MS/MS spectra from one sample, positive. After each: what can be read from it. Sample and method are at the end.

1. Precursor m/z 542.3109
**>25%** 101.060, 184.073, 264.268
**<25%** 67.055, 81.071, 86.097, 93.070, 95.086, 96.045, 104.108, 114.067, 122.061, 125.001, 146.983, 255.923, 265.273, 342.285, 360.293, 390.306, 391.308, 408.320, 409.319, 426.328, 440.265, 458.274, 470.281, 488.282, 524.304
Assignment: Ion formula probably C24H49NO10P+. This scan alone may not settle the call. tR 4.7 min.
Assigned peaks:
- m/z 264.268 C18H34N+
- m/z 184.073 C5H15NO4P+
- m/z 101.060 C5H9O2+
- m/z 96.045 C5H6NO+
- m/z 86.097 C5H12N+
- m/z 81.071 C6H9+

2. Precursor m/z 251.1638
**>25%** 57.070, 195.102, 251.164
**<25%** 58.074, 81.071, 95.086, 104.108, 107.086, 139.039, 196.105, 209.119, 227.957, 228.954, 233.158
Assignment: [M+H]+ of C15H22O3; best candidate, uncertain: 3,5-Di-Tert-Butyl-4-Hydroxybenzoic Acid, CC(C)(C)c1cc(C(=O)O)cc(C(C)(C)C)c1O. Likely class: Benzene and substituted derivatives. tR 4.8 min.
Assigned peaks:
- m/z 251.164 C15H23O3+ precursor
- m/z 195.102 C11H15O3+ (loss of C4H8)
- m/z 139.039 C7H7O3+ (loss of C8H16)
- m/z 95.086 C7H11+ (loss of C8H12O3)
- m/z 81.071 C6H9+ (loss of C9H14O3)
- m/z 57.070 C4H9+ (loss of C11H14O3)
Chance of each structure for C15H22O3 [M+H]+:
- 3,5-Di-Tert-Butyl-4-Hydroxybenzoic Acid, CC(C)(C)c1cc(C(=O)O)cc(C(C)(C)C)c1O (0.70)
- not listed (0.30)

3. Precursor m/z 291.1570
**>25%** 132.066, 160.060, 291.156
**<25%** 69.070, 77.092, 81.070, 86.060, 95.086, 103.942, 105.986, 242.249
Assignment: Ion formula C15H24NaO4+; adduct and structure open. Another ion of the same compound would help confirm this. Much of the strong signal is not assigned to this ion. tR 4.7 min.

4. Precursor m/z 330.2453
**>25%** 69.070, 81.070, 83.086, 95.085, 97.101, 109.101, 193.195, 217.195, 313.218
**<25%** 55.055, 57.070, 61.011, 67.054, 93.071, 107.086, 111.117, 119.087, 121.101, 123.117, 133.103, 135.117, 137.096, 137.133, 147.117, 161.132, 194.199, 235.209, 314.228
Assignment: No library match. Tentative formulas, best first: C18H36NO2S+ (85% of fragment height). Precursor loses NH3 to 313.218. By mass alone: 137.133 C10H17+, 123.117 C9H15+, 121.101 C9H13+, 111.117 C8H15+, 109.101 C8H13+, 107.086 C8H11+, 97.101 C7H13+, 95.085 C7H11+, 93.071 C7H9+, 83.086 C6H11+, 81.070 C6H9+, 69.070 C5H9+, 67.054 C5H7+, 57.070 C4H9+, 55.055 C4H7+. tR 4.7 min.

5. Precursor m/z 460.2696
**>25%** 119.086
**<25%** 69.034, 107.085, 111.044, 120.089, 129.054, 133.065, 135.080, 136.084, 147.065, 281.138, 415.212
Assignment: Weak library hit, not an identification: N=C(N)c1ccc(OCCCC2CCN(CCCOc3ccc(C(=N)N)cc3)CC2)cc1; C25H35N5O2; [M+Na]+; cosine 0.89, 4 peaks. Formula: undetermined. By mass alone: 119.086 C9H11+, 107.085 C8H11+. tR 4.8 min.

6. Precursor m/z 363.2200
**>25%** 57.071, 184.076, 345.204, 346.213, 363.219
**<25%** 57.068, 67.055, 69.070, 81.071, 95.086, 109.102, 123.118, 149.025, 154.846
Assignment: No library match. Formula: undetermined. By mass alone: 95.086 C7H11+, 81.071 C6H9+, 69.070 C5H9+, 67.055 C5H7+, 57.071 C4H9+. tR 4.7 min.

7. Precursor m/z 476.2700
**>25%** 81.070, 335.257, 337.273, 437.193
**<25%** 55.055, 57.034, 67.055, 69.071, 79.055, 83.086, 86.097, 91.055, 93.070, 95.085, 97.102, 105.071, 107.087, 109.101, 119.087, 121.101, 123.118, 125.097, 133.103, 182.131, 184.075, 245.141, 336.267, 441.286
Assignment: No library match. Formula: undetermined. By mass alone: 121.101 C9H13+, 109.101 C8H13+, 95.085 C7H11+, 93.070 C7H9+, 83.086 C6H11+, 81.070 C6H9+, 79.055 C6H7+, 69.071 C5H9+, 67.055 C5H7+, 55.055 C4H7+. tR 4.8 min.

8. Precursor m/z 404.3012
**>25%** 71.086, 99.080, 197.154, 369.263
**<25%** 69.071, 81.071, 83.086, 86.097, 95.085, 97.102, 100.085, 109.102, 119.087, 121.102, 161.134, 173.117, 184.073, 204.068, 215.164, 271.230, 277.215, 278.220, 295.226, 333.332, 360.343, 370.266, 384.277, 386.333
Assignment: Tentatively Tricaproin (C6:0), CCCCCC(=O)OCC(COC(=O)CCCCC)OC(=O)CCCCC or a related isomer (C21H38O6, [M+NH4]+). tR 4.8 min.
Assigned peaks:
- m/z 369.263 C21H37O5+ (loss of H2O + NH3)
- m/z 295.226 C18H31O3+ (loss of C3H11NO3)
- m/z 277.215 C18H29O2+ (loss of C3H13NO4)
- m/z 215.164 C12H23O3+ (loss of C9H19NO3)
- m/z 197.154 C12H21O2+
- m/z 184.073 C9H12O4+•
- m/z 173.117 C9H17O3+
- m/z 99.080 C6H11O+
- m/z 95.085 C7H11+
- m/z 81.071 C6H9+
- m/z 71.086 C5H11+
- m/z 69.071 C5H9+

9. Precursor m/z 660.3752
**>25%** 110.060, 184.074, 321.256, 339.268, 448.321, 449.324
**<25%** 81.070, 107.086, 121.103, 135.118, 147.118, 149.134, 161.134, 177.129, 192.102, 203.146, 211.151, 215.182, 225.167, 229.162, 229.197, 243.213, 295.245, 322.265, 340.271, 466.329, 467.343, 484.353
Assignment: Ion formula probably C36H54NO10+. Likely class: Steroids and steroid derivatives. tR 4.7 min.
Assigned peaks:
- m/z 466.329 C30H44NO3+ (loss of C6H10O7)
- m/z 448.321 C30H42NO2+
- m/z 339.268 C24H35O+
- m/z 321.256 C24H33+
- m/z 192.102 C11H14NO2+
- m/z 184.074 C9H12O4+•
- m/z 110.060 C6H8NO+
- m/z 107.086 C8H11+

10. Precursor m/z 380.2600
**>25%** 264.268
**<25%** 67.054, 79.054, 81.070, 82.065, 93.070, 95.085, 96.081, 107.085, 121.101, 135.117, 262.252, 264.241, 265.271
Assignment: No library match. Formula: undetermined. By mass alone: 93.070 C7H9+, 82.065 C5H8N+. tR 4.8 min.

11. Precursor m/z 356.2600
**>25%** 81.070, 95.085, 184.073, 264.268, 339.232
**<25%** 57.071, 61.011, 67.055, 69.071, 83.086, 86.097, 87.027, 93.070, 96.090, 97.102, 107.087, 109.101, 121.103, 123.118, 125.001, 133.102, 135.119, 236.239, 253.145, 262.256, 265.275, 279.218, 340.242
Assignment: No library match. Formula: undetermined. Precursor loses NH3 to 339.232. By mass alone: 109.101 C8H13+, 97.102 C7H13+, 95.085 C7H11+, 93.070 C7H9+, 86.097 C5H12N+, 83.086 C6H11+, 81.070 C6H9+, 69.071 C5H9+, 67.055 C5H7+, 57.071 C4H9+. tR 4.8 min.

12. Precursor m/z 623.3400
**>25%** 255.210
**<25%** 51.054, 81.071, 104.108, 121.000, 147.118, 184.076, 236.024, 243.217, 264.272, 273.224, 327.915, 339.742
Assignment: Ion C33H51O11+, likely [M+H]+ of C33H50O11; structure open. Likely class: Steroids and steroid derivatives. This scan alone may not settle the call. tR 4.7 min.
Assigned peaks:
- m/z 255.210 C19H27+
- m/z 81.071 C6H9+
Chance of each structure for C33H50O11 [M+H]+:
- CC1C2C(CC3C4CCC5CC(OC6OC(C(=O)O)C(O)C(O)C6O)CCC5(C)C4CCC32C)OC12CCC(C(=O)O)CO2 (in silico) (0.11)
- not listed (0.89)

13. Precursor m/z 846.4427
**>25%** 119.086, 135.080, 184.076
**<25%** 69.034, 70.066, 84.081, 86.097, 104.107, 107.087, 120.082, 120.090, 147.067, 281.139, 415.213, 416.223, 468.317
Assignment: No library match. Formula: undetermined. By mass alone: 119.086 C9H11+, 104.107 C5H14NO+, 84.081 C5H10N+. tR 4.8 min.

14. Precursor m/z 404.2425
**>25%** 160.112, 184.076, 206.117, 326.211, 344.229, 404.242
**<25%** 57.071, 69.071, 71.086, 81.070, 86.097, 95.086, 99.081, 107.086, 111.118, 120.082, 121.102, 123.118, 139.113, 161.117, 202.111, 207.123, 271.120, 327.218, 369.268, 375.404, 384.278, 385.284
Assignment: Ion formula probably C23H34NO5+. tR 4.8 min.
Assigned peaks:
- m/z 404.242 C23H34NO5+ precursor
- m/z 327.218 C18H31O5+ (loss of C5H3N)
- m/z 326.211 C21H28NO2+ (loss of C2H6O3)
- m/z 206.117 C12H16NO2+ (loss of C11H18O3)
- m/z 184.076 C12H10NO+
- m/z 160.112 C11H14N+
- m/z 107.086 C8H11+
- m/z 99.081 C6H11O+
- m/z 95.086 C7H11+
- m/z 86.097 C5H12N+
- m/z 81.070 C6H9+
- m/z 71.086 C5H11+
- m/z 69.071 C5H9+
- m/z 57.071 C4H9+

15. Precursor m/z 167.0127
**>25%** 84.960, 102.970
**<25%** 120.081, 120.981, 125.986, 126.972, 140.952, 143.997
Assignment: Reads as inorganic or metal-containing ion. tR 4.8 min.

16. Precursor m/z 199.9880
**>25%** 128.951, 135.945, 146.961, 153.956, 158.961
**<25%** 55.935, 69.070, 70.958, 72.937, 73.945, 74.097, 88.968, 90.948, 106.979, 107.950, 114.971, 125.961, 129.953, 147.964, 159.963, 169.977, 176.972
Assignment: Reads as inorganic or metal-containing ion. tR 4.8 min.

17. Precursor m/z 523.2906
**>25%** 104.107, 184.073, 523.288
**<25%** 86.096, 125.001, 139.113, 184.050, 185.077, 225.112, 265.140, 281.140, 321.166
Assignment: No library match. Formula: undetermined. By mass alone: 104.107 C5H14NO+, 86.096 C5H12N+. Commonly read as 104.107 (choline), though other structures fit. tR 4.8 min.

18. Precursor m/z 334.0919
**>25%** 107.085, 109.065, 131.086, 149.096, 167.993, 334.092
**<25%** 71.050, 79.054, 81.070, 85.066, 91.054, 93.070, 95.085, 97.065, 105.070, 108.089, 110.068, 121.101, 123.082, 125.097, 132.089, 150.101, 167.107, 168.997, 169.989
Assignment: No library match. Tentative formulas, best first: C16H16NO7+ (82% of fragment height); C11H21NNaO7S+ (92% of fragment height). If right, neutral C16H15NO7, [M+H]+. Under C16H16NO7+: assigned ions: 149.096 C10H13O+, 131.086 C10H11+, 109.065 C7H9O+, 107.085 C8H11+, 105.070 C8H9+, 97.065 C6H9O+, 95.085 C7H11+, 93.070 C7H9+, 91.054 C7H7+, 81.070 C6H9+, 79.054 C6H7+. tR 4.8 min.

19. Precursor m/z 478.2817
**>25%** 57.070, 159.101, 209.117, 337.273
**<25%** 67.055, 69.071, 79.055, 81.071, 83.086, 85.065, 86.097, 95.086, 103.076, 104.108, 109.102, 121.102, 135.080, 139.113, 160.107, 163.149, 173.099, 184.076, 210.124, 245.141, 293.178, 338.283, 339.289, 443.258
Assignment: Ion formula probably C26H40NO7+. tR 4.7 min.
Assigned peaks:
- m/z 338.283 C24H36N+ (loss of C2H4O7)
- m/z 337.273 C21H37O3+ (loss of C5H3NO4)
- m/z 209.117 C12H17O3+
- m/z 184.076 C12H10NO+
- m/z 159.101 C8H15O3+
- m/z 135.080 C9H11O+
- m/z 109.102 C8H13+
- m/z 95.086 C7H11+
- m/z 85.065 C5H9O+
- m/z 83.086 C6H11+
- m/z 81.071 C6H9+
- m/z 69.071 C5H9+
- m/z 67.055 C5H7+
- m/z 57.070 C4H9+

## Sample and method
Organism or sample type: Homo sapiens
Instrument: Q Exactive
Study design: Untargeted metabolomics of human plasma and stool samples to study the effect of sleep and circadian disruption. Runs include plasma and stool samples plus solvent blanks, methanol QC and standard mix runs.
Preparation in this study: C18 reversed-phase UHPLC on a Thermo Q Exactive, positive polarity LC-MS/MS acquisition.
Material: blood plasma
Method: C18 RP-UHPLC, positive mode, Q Exactive
Study: ONR HumanStudy
